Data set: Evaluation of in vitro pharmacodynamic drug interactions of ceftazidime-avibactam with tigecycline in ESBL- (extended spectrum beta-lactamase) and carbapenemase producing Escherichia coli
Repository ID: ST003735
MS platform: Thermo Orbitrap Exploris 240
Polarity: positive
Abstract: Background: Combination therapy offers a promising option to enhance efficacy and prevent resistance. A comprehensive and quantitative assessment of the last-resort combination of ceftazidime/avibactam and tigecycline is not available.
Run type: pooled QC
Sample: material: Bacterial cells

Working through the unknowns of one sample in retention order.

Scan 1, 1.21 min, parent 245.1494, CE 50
86.0963	100	C5H12N+ (loss of C6H9NO4)
181.0969	7	C9H13N2O2+ (loss of C2H8O2)
69.0698	5	C5H9+ (loss of C6H12N2O4)
125.0708	4	C6H9N2O+ (loss of C5H12O3)
Result: C11H21N2O4+; most likely C11H20N2O4 as [M+H]+. No structure assigned. Estimated probability 0.89. The spectrum may be mixed.

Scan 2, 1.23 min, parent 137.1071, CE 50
137.1072	100	precursor
122.0836	6	C7H10N2+•
95.0603	4	C5H7N2+ (loss of C3H6)
91.5279	3
71.2035	2
91.5089	2
Result: C8H13N2+; most likely C8H12N2 as [M+H]+. No structure assigned. Estimated probability 0.82.
Chance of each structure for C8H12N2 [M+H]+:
  N,n-dimethyl-1,4-phenylenediamine, CN(C)c1ccc(N)cc1, p=0.10
  2,3-Diethylpyrazine, CCc1nccnc1CC, p=0.05
  not listed, p=0.85

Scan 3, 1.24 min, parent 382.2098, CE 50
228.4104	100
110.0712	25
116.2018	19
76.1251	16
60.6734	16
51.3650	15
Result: Composition C17H33KN3O4+; not identified further. This ion alone may not settle the call. Some main peaks are unassigned, so the spectrum may be mixed.

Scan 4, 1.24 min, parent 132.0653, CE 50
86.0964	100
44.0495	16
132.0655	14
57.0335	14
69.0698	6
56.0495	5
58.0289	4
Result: Composition C5H10NO3+; not identified further. Some main peaks are unassigned, so the spectrum may be mixed. The spectrum may be mixed.

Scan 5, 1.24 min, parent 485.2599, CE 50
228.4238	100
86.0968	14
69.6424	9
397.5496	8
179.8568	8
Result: Best ion formula, uncertain: C22H37N4O8+. A better scan would help confirm this. Some main peaks are unassigned, so the spectrum may be mixed.

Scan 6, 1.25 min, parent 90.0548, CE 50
44.0494	100	C2H6N+ (loss of CH2O2)
90.0549	4	precursor
Result: C3H8NO2+; most likely C3H7NO2 as [M+H]+. No structure assigned. Class: Carboxylic acids and derivatives. A better scan would help confirm this. Estimated probability 0.92.
Chance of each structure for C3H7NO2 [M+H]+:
  Alanine, CC(N)C(=O)O, p=0.46
  Sarcosine, CNCC(=O)O, p=0.12
  not listed, p=0.42

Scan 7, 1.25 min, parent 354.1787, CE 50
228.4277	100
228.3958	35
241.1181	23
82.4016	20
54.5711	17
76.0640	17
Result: Composition C15H29KN3O4+; not identified further. This ion alone may not settle the call. Some main peaks are unassigned, so the spectrum may be mixed.

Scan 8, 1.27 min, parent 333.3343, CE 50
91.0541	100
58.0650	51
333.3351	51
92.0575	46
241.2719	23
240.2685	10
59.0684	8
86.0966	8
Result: Likely Benzyl-dimethyl-tetradecylammonium, CCCCCCCCCCCCCC[N+](C)(C)Cc1ccccc1 or a close isomer (C23H42N, [M]+). The selected precursor is its M+1 isotope peak. Estimated probability 0.89.

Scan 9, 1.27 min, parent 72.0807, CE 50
72.0807	100	precursor
55.0541	94	C4H7+ (loss of NH3)
57.0571	15
Result: Composition C4H10N+; not identified further. Estimated probability 1.00.

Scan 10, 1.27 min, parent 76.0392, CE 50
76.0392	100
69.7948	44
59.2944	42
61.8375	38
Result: Best ion formula, uncertain: C2H6NO2+. A better scan would help confirm this. Some main peaks are unassigned, so the spectrum may be mixed.

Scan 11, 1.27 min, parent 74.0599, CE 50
74.0599	100	precursor
56.0494	75	C3H6N+ (loss of H2O)
57.0334	31	C3H5O+ (loss of NH3)
46.0649	9	C2H8N+ (loss of CO)
56.1728	9
48.9549	7
Result: C3H8NO+; most likely C3H7NO as [M+H]+. No structure assigned. Estimated probability 0.89.
Chance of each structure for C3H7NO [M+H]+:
  Aminoacetone, CC(=O)CN, p=0.39
  Propanamide, CCC(N)=O, p=0.09
  2-aminoprop-2-en-1-ol, C=C(N)CO, p=0.03
  not listed, p=0.49

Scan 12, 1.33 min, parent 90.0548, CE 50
44.0494	100	C2H6N+ (loss of CH2O2)
Result: C3H8NO2+; most likely C3H7NO2 as [M+H]+. No structure assigned. A better scan would help confirm this. Estimated probability 0.73.
Chance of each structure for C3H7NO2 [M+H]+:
  Alanine, CC(N)C(=O)O, p=0.28
  not listed, p=0.72

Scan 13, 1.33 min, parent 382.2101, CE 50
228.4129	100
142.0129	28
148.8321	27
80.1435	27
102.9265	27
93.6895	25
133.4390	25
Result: Composition C17H33KN3O4+; not identified further. This ion alone may not settle the call. Some main peaks are unassigned, so the spectrum may be mixed.

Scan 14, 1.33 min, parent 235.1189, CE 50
110.0714	100	C5H8N3+ histidine immonium
235.1190	90	precursor
70.0649	43	C4H8N+ pyrrolinium (proline/pyrrolidine immonium)
82.0525	24
203.8143	10
69.8870	10
93.9122	9
142.1891	9
109.0231	8
Result: [M+H]+ of C11H14N4O2, probably Cyclo(his-pro), O=C1C(Cc2cnc[nH]2)N=C(O)C2CCCN12. Estimated probability 0.82.
Chance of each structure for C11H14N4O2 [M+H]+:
  Cyclo(his-pro), O=C1C(Cc2cnc[nH]2)N=C(O)C2CCCN12, p=0.82
  not listed, p=0.18

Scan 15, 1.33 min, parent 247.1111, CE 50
86.0965	100	C5H12N+ (loss of C5H7NO3S)
70.0650	68	C4H8N+ (loss of C6H11NO3S)
183.1141	62
87.0997	54
181.0970	49	C9H13N2O2+ (loss of CH6OS)
120.0808	35	C8H10N+ (loss of C2H9NO3S)
125.0713	34	C6H9N2O+ (loss of C4H10O2S)
72.0809	20	C4H10N+ (loss of C6H9NO3S)
99.0915	18	C5H11N2+ (loss of C5H8O3S)
155.1178	16	C8H15N2O+ (loss of C2H4O2S)
84.0440	15	C4H6NO+ (loss of C6H13NO2S)
153.0654	15	C7H9N2O2+ (loss of C3H10OS)
127.0865	14	C6H11N2O+ (loss of C4H8O2S)
153.1019	10	C8H13N2O+ (loss of C2H6O2S)
Result: Best ion formula, uncertain: C10H19N2O3S+. Estimated probability 0.55. The spectrum may be mixed.

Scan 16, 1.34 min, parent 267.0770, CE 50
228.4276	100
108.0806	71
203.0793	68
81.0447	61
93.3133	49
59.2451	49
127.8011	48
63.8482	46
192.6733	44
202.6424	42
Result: Best ion formula, uncertain: C10H16N2NaO3S+. This ion alone may not settle the call. Some main peaks are unassigned, so the spectrum may be mixed.

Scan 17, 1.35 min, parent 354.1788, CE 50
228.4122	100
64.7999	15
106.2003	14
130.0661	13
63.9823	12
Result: Composition C15H29KN3O4+; not identified further. This ion alone may not settle the call. Some main peaks are unassigned, so the spectrum may be mixed.

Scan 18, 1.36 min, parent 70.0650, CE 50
70.0651	100	precursor
43.0541	1	C3H7+ (loss of HCN)
68.0496	1
Result: Composition C4H8N+; not identified further. Estimated probability 0.99.

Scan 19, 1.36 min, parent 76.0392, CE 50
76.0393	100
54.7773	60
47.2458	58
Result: Best ion formula, uncertain: C2H6NO2+. A better scan would help confirm this. Some main peaks are unassigned, so the spectrum may be mixed.

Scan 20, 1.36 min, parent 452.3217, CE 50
89.0598	100	C4H9O2+
155.0705	78	C8H11O3+
280.0845	39
376.8834	38
129.8687	35
343.4171	34
Result: Tentatively Bis[2-(2-butoxyethoxy)ethyl] hexandioate, CCCCOCCOCCOC(=O)CCCCC(=O)OCCOCCOCCCC (C22H42O8, [M+NH4]+). A better scan would help confirm this. Estimated probability 0.68.
Chance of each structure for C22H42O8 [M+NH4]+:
  Bis[2-(2-butoxyethoxy)ethyl] hexandioate, CCCCOCCOCCOC(=O)CCCCC(=O)OCCOCCOCCCC, p=0.68
  bis[2-[2-(2-methylpropoxy)ethoxy]ethyl] hexanedioate, CC(C)COCCOCCOC(=O)CCCCC(=O)OCCOCCOCC(C)C, p=0.04
  not listed, p=0.28

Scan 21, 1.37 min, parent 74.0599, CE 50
74.0600	100	precursor
56.0494	78	C3H6N+ (loss of H2O)
57.0334	38	C3H5O+ (loss of NH3)
46.0652	10	C2H8N+ (loss of CO)
Result: C3H8NO+; most likely C3H7NO as [M+H]+. No structure assigned. Estimated probability 0.89.
Chance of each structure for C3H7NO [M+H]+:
  Aminoacetone, CC(=O)CN, p=0.39
  Propanamide, CCC(N)=O, p=0.09
  2-aminoprop-2-en-1-ol, C=C(N)CO, p=0.03
  not listed, p=0.49

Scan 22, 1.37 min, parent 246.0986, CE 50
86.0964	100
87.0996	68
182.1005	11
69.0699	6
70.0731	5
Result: C10H17N2O3S+; most likely C10H16N2O3S as [M+H]+. No structure assigned. Class: Carboxylic acids and derivatives. The selected precursor is its M+1 isotope peak. Estimated probability 0.70. The spectrum may be mixed.

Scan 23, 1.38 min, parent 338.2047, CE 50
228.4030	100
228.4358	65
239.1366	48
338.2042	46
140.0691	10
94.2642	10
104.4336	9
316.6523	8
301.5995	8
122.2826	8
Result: C15H29N3NaO4+; most likely C15H29N3O4 as [M+Na]+. No structure assigned. Some main peaks are unassigned, so the spectrum may be mixed.

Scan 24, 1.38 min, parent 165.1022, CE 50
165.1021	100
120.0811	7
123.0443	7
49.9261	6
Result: Best ion formula, uncertain: C9H13N2O+.

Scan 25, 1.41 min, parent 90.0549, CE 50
44.0494	100	C2H6N+ (loss of CH2O2)
90.0551	6	precursor
Result: C3H8NO2+; most likely C3H7NO2 as [M+H]+. No structure assigned. A better scan would help confirm this. Estimated probability 0.92.
Chance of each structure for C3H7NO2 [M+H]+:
  Alanine, CC(N)C(=O)O, p=0.46
  Sarcosine, CNCC(=O)O, p=0.12
  not listed, p=0.42

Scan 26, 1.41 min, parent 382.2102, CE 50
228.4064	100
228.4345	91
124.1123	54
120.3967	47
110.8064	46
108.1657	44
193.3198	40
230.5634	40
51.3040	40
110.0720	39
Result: Composition C17H33KN3O4+; not identified further. This ion alone may not settle the call. Some main peaks are unassigned, so the spectrum may be mixed.

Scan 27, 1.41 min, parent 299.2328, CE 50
140.1435	100	C9H18N+ (loss of C7H13NO3)
200.1647	85	C11H22NO2+ (loss of C5H9NO)
72.0806	38	C4H10N+
154.1579	35
243.2646	34
Result: C16H31N2O3+; most likely C16H30N2O3 as [M+H]+. No structure assigned. Class: Carboxylic acids and derivatives. Estimated probability 0.72.

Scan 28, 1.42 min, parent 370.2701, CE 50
112.1120	100	C7H14N+
98.0965	35	C6H12N+
225.1963	19	C13H25N2O+ (loss of C6H11NO3)
69.0698	17	C5H9+
211.1808	9	C12H23N2O+ (loss of C7H13NO3)
70.0652	6	C4H8N+
86.0967	5	C5H12N+
56.0495	5	C3H6N+
126.1278	4	C8H16N+
Result: C19H36N3O4+; most likely C19H35N3O4 as [M+H]+. No structure assigned. Estimated probability 0.89.

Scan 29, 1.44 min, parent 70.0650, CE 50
70.0650	100	precursor
43.0541	1	C3H7+ (loss of HCN)
68.0494	1
41.0385	1	C3H5+ (loss of CH3N)
Result: Composition C4H8N+; not identified further. Estimated probability 0.99.
